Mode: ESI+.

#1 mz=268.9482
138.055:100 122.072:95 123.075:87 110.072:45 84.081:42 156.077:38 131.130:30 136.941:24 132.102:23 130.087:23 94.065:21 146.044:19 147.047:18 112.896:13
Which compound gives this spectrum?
No confident match or formula. Eluted at 0.3 min.

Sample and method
Sample origin: Homo sapiens
MS platform: Q Exactive
Treatment: omnivore diet
Material form: lyophilized
Extract: methanol-water (1:1)
Material: feces
Method: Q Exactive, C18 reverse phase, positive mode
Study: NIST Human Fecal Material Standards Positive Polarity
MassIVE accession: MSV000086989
